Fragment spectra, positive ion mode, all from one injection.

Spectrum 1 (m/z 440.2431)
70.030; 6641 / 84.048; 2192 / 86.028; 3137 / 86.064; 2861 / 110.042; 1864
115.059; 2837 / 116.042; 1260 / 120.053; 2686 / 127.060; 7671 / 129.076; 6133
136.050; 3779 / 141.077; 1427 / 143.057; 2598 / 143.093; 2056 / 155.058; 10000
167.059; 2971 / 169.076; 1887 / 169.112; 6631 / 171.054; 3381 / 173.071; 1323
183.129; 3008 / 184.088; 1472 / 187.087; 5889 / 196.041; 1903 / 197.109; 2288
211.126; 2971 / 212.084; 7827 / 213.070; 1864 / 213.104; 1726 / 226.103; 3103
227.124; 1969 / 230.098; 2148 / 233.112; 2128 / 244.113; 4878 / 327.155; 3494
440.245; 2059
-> Small ions: 143.093 C5H11N4O+, 141.077 C5H9N4O+. Eluted at 2.2 min.

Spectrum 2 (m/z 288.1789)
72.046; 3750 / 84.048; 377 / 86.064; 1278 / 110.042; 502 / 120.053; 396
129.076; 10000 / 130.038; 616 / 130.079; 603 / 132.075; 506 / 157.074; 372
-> Likely magnesium adduct ion: MgC13H28O5+. Estimated probability 0.64. Eluted at 2.2 min.

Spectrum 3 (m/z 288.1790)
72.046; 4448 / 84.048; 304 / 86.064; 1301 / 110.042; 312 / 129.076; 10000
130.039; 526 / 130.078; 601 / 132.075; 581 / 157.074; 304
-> Likely magnesium adduct ion: MgC13H28O5+. Estimated probability 0.64. Eluted at 2.2 min.

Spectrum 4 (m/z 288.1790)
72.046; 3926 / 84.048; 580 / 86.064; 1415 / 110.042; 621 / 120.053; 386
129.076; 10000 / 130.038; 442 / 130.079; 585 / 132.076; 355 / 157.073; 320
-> Likely magnesium adduct ion: MgC13H28O5+. Estimated probability 0.64. Eluted at 2.3 min.

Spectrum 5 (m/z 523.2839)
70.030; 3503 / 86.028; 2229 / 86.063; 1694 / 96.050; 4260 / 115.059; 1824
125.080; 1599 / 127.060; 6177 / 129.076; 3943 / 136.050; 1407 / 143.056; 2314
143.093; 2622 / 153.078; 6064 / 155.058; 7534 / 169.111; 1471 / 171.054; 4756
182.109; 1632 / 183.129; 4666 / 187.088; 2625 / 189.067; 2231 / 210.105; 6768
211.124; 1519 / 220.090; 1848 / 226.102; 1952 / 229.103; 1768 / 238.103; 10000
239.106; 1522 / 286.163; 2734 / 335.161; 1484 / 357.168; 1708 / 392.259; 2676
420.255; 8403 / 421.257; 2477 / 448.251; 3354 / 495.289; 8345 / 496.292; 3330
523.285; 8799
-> Neutral losses: C2H5NO2 to 448.251. Small ions: 143.093 C5H11N4O+, 136.050 C6H6N3O+. Eluted at 2.3 min.

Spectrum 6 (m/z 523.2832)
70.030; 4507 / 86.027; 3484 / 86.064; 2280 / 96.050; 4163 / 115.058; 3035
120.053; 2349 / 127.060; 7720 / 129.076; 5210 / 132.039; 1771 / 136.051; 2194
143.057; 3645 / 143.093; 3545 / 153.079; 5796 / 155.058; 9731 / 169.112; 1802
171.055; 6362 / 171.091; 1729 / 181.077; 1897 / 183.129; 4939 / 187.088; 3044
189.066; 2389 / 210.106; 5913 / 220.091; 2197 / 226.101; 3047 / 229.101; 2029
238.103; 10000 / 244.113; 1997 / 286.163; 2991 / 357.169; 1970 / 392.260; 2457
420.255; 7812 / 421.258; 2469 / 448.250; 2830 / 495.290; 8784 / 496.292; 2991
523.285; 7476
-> Neutral losses: C2H5NO2 to 448.250. Small ions: 171.091 C11H11N2+, 143.093 C5H11N4O+. Eluted at 2.3 min.

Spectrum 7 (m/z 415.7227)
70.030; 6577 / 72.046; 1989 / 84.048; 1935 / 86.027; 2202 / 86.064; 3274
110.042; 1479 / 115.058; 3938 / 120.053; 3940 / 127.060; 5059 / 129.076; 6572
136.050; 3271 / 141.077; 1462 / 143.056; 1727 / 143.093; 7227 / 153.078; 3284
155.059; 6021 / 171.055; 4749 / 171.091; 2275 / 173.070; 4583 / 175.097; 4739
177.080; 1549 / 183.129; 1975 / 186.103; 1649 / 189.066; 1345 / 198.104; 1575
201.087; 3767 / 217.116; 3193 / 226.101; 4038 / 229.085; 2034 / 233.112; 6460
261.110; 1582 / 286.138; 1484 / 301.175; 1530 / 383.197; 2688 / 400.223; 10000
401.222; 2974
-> Small ions: 143.093 C5H11N4O+, 141.077 C5H9N4O+, 136.050 C6H6N3O+. Eluted at 2.4 min.

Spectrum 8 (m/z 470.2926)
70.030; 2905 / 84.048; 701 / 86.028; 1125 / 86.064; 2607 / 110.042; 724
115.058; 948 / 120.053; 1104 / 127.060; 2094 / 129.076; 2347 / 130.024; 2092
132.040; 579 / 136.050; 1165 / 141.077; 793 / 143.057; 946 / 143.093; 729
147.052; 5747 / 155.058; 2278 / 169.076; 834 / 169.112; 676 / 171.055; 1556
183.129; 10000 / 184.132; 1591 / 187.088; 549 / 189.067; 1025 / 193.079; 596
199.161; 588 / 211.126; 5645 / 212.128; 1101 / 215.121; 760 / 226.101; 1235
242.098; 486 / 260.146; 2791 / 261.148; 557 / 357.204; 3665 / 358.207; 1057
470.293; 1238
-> Small ions: 143.093 C5H11N4O+, 141.077 C5H9N4O+, 136.050 C6H6N3O+. Eluted at 2.5 min.

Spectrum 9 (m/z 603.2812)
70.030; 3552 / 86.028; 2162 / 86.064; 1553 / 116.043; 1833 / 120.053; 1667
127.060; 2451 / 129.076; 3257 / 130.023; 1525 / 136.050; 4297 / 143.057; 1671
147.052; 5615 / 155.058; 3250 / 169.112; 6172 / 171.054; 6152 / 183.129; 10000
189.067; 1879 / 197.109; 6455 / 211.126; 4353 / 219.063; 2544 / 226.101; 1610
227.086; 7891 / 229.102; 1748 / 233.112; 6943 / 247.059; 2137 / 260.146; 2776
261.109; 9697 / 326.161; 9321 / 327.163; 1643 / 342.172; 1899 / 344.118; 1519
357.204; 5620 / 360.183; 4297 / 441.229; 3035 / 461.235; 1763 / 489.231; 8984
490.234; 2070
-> Small ions: 136.050 C6H6N3O+. Eluted at 2.6 min.

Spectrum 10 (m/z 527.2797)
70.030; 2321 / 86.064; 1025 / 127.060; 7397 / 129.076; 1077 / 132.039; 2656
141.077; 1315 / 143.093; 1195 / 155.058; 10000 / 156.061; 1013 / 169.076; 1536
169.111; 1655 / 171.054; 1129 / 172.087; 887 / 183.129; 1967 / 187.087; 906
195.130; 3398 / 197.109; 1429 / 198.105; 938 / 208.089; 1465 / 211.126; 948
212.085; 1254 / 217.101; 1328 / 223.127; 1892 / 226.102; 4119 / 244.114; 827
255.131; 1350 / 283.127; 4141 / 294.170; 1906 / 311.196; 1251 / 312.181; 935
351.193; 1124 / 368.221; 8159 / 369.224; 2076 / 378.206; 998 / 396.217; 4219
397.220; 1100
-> Small ions: 172.087 C10H10N3+, 143.093 C5H11N4O+, 141.077 C5H9N4O+. Eluted at 2.6 min.

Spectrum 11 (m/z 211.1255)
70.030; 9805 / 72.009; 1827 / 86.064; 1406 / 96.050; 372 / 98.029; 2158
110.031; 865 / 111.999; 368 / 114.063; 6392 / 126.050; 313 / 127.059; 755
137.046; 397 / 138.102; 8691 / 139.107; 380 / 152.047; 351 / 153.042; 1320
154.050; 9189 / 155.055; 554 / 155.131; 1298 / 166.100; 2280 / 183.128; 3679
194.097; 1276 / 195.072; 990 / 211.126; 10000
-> Neutral losses: NH3 to 194.097. Eluted at 2.7 min.

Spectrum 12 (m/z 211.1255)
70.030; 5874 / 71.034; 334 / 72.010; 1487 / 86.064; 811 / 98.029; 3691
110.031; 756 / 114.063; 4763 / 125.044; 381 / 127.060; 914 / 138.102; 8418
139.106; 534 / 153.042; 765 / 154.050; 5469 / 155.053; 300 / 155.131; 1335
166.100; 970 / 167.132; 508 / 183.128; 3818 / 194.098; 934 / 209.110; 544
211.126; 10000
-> Neutral losses: NH3 to 194.098. Eluted at 2.7 min.

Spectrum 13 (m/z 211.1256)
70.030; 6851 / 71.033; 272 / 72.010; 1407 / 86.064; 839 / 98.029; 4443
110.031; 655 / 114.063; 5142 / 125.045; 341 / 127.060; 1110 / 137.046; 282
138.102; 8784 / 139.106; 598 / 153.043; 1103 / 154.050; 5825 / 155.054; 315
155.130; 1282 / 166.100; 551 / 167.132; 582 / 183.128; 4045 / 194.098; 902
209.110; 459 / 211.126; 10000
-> Neutral losses: NH3 to 194.098. Eluted at 2.7 min.

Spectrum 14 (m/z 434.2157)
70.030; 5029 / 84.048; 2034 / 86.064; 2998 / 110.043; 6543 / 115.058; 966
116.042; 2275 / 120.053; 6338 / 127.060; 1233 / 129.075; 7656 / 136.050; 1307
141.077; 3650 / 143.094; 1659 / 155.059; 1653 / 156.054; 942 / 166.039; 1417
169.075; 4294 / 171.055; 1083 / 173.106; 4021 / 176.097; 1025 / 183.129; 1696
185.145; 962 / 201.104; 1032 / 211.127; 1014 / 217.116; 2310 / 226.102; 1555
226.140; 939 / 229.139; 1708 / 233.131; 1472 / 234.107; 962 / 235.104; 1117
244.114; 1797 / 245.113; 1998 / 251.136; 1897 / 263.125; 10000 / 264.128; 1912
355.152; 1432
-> Small ions: 141.077 C5H9N4O+, 136.050 C6H6N3O+. Eluted at 2.8 min.

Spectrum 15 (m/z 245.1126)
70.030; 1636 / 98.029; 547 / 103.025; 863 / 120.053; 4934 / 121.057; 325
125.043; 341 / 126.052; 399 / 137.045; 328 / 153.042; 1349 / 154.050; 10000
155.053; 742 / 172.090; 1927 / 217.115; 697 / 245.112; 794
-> Neutral losses: C3H9NO2 to 154.050. Small ions: 154.050 C7H8NO3+. Eluted at 2.8 min.

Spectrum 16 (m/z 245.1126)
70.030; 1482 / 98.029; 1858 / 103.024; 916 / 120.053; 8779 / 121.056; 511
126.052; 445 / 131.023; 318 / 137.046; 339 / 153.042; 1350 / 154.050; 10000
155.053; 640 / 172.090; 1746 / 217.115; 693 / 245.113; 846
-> Neutral losses: C3H9NO2 to 154.050. Small ions: 154.050 C7H8NO3+. Eluted at 2.9 min.

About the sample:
Study organism: Skin microbe isolates
Instrument: impact HD
Setting: human skin isolate
Extract: SPE HLB, 100% MeOH elution
Medium: TSB
Material: culture extract of skin isolate
Data set: Human Skin Microbiome Isolates
